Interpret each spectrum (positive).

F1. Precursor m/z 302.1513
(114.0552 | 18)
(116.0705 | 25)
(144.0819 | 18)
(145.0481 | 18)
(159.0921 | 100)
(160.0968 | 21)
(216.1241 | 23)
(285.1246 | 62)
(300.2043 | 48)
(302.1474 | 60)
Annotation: Mass differences fit NH3 to 285.1246. Fragments with one fitting formula: 144.0819 C10H10N+, 116.0705 C5H10NO2+, 114.0552 C5H8NO2+. No formula scored well. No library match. Retention time: 147 s.

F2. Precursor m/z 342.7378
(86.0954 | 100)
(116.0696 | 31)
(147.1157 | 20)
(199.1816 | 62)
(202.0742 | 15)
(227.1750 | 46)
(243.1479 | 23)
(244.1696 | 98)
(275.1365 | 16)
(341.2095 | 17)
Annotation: Fragments with one fitting formula: 116.0696 C5H10NO2+, 86.0954 C5H12N+. Possible markers: 86.0954 (leucine or isoleucine immonium). No formula scored well. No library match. Retention time: 147 s.

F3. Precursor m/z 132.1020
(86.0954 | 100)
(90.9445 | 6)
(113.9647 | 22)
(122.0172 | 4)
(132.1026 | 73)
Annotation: Composition C6H14NO2+; not identified further. A better scan would help confirm this. Retention time: 148 s.

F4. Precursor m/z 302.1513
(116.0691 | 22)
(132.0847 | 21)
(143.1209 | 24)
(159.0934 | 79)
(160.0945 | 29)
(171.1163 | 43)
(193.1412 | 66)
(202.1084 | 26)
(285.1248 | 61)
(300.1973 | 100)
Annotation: Mass differences fit NH3 to 285.1248. No formula scored well. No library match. Retention time: 149 s.

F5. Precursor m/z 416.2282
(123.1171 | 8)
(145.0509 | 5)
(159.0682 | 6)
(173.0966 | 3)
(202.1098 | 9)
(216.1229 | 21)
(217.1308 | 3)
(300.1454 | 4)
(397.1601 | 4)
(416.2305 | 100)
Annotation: Likely formula C20H33NO8 ([M+H]+, ion C20H34NO8+). A better scan would help confirm this. Retention time: 150 s.
Possible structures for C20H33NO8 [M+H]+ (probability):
  COC(=O)CCC(=O)OCCN1C(C)(C)CC(OC(=O)CCC(=O)O)CC1(C)C (in silico): 13%
  not listed: 87%
Annotated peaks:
  123.1171 = C9H15+
  159.0682 = C10H9NO+•
  173.0966 = C12H13O+
  216.1229 = C10H18NO4+
  300.1454 = C14H22NO6+
  416.2305 = C20H34NO8+ (precursor)

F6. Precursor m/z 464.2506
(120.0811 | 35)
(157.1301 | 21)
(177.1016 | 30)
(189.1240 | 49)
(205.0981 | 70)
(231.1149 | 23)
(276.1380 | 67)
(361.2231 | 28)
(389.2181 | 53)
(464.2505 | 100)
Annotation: Best ion formula, uncertain: C22H34N5O6+. Retention time: 150 s.
Annotated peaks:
  120.0811 = C8H10N+
  177.1016 = C10H13N2O+
  189.1240 = C8H17N2O3+
  205.0981 = C11H13N2O2+
  276.1380 = C19H18NO+
  361.2231 = C19H29N4O3+
  389.2181 = C20H29N4O4+
  464.2505 = C22H34N5O6+ (precursor)

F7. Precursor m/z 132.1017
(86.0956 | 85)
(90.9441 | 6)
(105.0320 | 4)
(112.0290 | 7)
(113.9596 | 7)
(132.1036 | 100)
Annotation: Mass differences fit CH2O2 to 86.0956. Fragments with one fitting formula: 86.0956 C5H12N+. Possible markers: 86.0956 (leucine or isoleucine immonium). Ranked ion formulas (unconfirmed): C6H14NO2+ 0.33. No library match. Retention time: 150 s.

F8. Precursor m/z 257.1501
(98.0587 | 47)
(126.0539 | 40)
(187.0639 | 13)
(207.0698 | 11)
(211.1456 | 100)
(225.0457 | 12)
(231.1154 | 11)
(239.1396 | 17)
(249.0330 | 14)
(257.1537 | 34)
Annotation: Likely formula C12H20N2O4 ([M+H]+, ion C12H21N2O4+). Retention time: 150 s.

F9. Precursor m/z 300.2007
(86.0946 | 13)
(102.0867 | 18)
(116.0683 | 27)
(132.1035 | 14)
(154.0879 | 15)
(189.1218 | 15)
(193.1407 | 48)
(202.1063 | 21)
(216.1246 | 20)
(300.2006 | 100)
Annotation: Best ion formula, uncertain: C12H30NO7+. The call may need more than this one scan. Retention time: 151 s.

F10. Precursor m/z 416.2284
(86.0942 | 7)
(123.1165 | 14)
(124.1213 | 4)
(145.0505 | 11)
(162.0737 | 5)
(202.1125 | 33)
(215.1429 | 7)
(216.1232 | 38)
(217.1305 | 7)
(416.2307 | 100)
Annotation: Likely formula C20H33NO8 ([M+H]+, ion C20H34NO8+). A better scan would help confirm this. Retention time: 152 s.
Possible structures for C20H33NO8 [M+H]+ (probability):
  COC(=O)CCC(=O)OCCN1C(C)(C)CC(OC(=O)CCC(=O)O)CC1(C)C (in silico): 14%
  not listed: 86%
Annotated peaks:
  123.1165 = C9H15+
  145.0505 = C6H9O4+
  215.1429 = C15H19O+
  216.1232 = C10H18NO4+
  416.2307 = C20H34NO8+ (precursor)

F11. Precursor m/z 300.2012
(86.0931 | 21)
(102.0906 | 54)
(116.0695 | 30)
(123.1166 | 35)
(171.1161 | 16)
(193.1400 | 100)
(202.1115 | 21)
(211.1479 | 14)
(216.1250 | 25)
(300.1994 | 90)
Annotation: No formula scored well. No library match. Retention time: 152 s.

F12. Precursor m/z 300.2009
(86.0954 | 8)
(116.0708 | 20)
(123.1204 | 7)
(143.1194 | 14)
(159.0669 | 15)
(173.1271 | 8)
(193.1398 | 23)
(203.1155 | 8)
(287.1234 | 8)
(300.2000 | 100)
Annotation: Fragments with one fitting formula: 116.0708 C5H10NO2+, 86.0954 C5H12N+. Possible markers: 86.0954 (leucine or isoleucine immonium). No formula scored well. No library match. Retention time: 153 s.

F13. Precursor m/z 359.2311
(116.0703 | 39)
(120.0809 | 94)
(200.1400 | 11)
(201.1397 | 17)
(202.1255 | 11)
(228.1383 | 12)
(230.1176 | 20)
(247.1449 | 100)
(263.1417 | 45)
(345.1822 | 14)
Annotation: Best ion formula, uncertain: C16H31N4O5+. Retention time: 153 s.
Annotated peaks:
  116.0703 = C5H10NO2+
  120.0809 = C8H10N+
  200.1400 = C9H18N3O2+
  201.1397 = C13H17N2+
  228.1383 = C15H18NO+
  230.1176 = C14H16NO2+
  247.1449 = C14H19N2O2+

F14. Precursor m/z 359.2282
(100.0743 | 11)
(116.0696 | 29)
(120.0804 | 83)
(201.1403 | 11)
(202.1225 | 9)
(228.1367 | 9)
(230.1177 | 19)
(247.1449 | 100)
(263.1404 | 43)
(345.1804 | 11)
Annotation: Best ion formula, uncertain: C16H31N4O5+. Retention time: 155 s.
Annotated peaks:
  120.0804 = C8H10N+
  202.1225 = C13H16NO+
  230.1177 = C14H16NO2+
  247.1449 = C14H19N2O2+
  263.1404 = C14H19N2O3+

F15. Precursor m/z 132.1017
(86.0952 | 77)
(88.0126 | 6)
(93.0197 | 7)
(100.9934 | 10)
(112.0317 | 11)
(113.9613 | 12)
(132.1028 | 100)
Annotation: Composition C6H14NO2+; not identified further. A better scan would help confirm this. Retention time: 155 s.

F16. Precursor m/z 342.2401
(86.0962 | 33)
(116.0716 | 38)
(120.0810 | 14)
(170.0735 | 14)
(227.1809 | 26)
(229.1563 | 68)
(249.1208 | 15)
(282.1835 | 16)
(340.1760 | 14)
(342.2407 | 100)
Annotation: Best ion formula, uncertain: C17H32N3O4+. Retention time: 156 s.

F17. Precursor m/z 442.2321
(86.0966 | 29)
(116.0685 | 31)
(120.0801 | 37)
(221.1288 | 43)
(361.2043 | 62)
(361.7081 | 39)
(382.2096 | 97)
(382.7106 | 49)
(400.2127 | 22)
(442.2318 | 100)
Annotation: Mass differences fit C2H4O2 to 382.2096. Fragments with one fitting formula: 86.0966 C5H12N+. Possible markers: 86.0966 (leucine or isoleucine immonium). No formula scored well. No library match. Retention time: 156 s.

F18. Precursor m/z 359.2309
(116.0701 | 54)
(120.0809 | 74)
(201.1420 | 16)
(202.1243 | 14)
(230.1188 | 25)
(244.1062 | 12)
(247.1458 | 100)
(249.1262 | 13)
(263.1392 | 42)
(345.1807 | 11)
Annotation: Likely formula C16H30N4O5 ([M+H]+, ion C16H31N4O5+). A better scan would help confirm this. Retention time: 157 s.
Annotated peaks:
  116.0701 = C5H10NO2+
  120.0809 = C8H10N+
  230.1188 = C14H16NO2+
  244.1062 = C10H16N2O5+•
  247.1458 = C14H19N2O2+
  263.1392 = C14H19N2O3+

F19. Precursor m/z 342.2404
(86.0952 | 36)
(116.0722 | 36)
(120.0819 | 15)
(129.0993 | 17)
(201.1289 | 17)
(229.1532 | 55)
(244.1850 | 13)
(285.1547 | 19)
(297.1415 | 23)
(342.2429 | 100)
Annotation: Fragments with one fitting formula: 120.0819 C8H10N+. Possible markers: 120.0819 (phenylalanine immonium). No formula scored well. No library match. Retention time: 157 s.

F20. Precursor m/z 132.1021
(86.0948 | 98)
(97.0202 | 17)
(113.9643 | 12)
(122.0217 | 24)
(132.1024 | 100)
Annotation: Composition C6H14NO2+; not identified further. A better scan would help confirm this. Retention time: 158 s.

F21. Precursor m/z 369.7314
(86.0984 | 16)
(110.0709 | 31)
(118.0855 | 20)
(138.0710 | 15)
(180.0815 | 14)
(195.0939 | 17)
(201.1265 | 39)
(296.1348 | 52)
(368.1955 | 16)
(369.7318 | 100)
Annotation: Fragments with one fitting formula: 118.0855 C5H12NO2+, 110.0709 C5H8N3+. Possible markers: 110.0709 (histidine immonium). No formula scored well. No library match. Retention time: 161 s.

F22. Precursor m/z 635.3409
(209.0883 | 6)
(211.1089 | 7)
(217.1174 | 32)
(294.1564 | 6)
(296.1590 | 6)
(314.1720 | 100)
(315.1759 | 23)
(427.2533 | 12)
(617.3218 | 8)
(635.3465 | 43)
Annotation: Likely formula C30H46N6O9 ([M+H]+, ion C30H47N6O9+). Retention time: 161 s.
Annotated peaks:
  209.0883 = C5H13N4O5+
  211.1089 = C10H15N2O3+
  314.1720 = C14H24N3O5+
  635.3465 = C30H47N6O9+ (precursor)

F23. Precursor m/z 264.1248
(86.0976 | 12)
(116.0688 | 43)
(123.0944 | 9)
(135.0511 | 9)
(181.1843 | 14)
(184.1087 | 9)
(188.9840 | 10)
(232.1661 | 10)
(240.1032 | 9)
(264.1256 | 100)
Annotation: Fragments with one fitting formula: 86.0976 C5H12N+. Possible markers: 86.0976 (leucine or isoleucine immonium). No formula scored well. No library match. Retention time: 163 s.

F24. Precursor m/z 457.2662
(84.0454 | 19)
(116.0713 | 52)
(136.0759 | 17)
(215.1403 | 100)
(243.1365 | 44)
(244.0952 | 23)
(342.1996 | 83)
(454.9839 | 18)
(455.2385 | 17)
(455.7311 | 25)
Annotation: Best ion formula, uncertain: C21H37N4O7+. Retention time: 163 s.
Annotated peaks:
  84.0454 = C4H6NO+
  116.0713 = C5H10NO2+
  136.0759 = C8H10NO+
  215.1403 = C10H19N2O3+

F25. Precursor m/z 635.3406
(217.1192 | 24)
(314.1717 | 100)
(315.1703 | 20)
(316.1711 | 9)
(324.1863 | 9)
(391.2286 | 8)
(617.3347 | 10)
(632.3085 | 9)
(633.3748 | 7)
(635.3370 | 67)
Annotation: Best ion formula, uncertain: C30H47N6O9+. A better scan would help confirm this. Retention time: 164 s.
Annotated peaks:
  314.1717 = C14H24N3O5+
  315.1703 = C18H23N2O3+
  324.1863 = C11H26N5O6+
  635.3370 = C30H47N6O9+ (precursor)

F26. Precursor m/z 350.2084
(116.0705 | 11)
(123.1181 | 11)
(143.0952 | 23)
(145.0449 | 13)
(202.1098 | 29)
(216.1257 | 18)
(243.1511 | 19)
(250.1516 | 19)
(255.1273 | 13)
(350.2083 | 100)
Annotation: Best ion formula, uncertain: C18H28N3O4+. A better scan would help confirm this. Retention time: 165 s.

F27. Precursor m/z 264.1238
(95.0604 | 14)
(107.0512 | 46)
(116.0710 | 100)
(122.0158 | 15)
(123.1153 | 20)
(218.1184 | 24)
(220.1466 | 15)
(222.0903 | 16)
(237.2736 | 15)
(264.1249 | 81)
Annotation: Likely formula C14H17NO4 ([M+H]+, ion C14H18NO4+). Retention time: 166 s.

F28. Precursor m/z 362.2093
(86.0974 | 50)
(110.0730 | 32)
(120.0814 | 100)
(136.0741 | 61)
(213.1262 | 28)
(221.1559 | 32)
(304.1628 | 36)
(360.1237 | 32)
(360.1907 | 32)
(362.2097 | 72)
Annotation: Likely formula C19H27N3O4 ([M+H]+, ion C19H28N3O4+). A better scan would help confirm this. Retention time: 167 s.
Annotated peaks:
  86.0974 = C5H12N+
  120.0814 = C8H10N+
  362.2097 = C19H28N3O4+ (precursor)

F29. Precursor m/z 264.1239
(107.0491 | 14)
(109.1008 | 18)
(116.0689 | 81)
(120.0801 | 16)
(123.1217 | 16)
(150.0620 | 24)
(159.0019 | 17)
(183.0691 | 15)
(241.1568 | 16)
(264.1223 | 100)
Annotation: Likely formula C14H17NO4 ([M+H]+, ion C14H18NO4+). Much of the strong signal is not assigned to this ion. Retention time: 167 s.

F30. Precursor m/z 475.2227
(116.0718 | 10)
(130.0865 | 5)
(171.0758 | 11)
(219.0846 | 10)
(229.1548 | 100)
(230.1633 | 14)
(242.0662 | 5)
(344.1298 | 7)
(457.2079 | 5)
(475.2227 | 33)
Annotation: Best ion formula, uncertain: C20H35N4O7S+. Retention time: 168 s.
Annotated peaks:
  116.0718 = C5H10NO2+
  130.0865 = C6H12NO2+
  171.0758 = C7H11N2O3+
  219.0846 = C13H15OS+
  229.1548 = C11H21N2O3+
  242.0662 = C10H12NO6+
  475.2227 = C20H35N4O7S+ (precursor)

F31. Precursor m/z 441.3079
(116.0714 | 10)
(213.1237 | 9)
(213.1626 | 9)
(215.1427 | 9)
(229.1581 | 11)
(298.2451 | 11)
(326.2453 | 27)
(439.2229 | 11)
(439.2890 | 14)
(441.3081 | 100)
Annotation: Likely formula C22H40N4O5 ([M+H]+, ion C22H41N4O5+). A better scan would help confirm this. Retention time: 168 s.
Annotated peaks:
  116.0714 = C5H10NO2+
  213.1237 = C10H17N2O3+
  213.1626 = C16H21+
  215.1427 = C15H19O+
  229.1581 = C16H21O+
  326.2453 = C17H32N3O3+
  441.3081 = C22H41N4O5+ (precursor)

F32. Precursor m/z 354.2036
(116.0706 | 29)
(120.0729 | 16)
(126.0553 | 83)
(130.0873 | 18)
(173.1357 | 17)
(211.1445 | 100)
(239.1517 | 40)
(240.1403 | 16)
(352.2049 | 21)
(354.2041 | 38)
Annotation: Best ion formula, uncertain: C17H28N3O5+. A better scan would help confirm this. Retention time: 169 s.
Annotated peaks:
  116.0706 = C5H10NO2+
  126.0553 = C6H8NO2+
  130.0873 = C6H12NO2+
  211.1445 = C11H19N2O2+
  239.1517 = C13H21NO3+•
  354.2041 = C17H28N3O5+ (precursor)

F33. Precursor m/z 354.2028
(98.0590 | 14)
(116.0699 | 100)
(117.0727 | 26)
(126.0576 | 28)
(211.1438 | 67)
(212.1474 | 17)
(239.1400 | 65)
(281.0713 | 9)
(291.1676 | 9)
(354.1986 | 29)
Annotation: Likely formula C17H27N3O5 ([M+H]+, ion C17H28N3O5+). A better scan would help confirm this. Retention time: 170 s.
Annotated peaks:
  116.0699 = C5H10NO2+
  211.1438 = C11H19N2O2+
  239.1400 = C12H19N2O3+
  354.1986 = C17H28N3O5+ (precursor)

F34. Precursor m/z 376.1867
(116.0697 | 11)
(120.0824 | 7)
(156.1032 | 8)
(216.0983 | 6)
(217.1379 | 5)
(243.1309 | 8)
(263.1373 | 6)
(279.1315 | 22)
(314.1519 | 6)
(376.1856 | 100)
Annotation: Best ion formula, uncertain: C19H26N3O5+. Another ion of the same compound would help confirm this. Retention time: 170 s.

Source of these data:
Species: Mus musculus
Instrument: maXis
Preparation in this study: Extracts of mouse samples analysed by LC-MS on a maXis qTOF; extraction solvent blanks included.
This injection: model: MUP-uPA; genotype: Cd8a knockout
Data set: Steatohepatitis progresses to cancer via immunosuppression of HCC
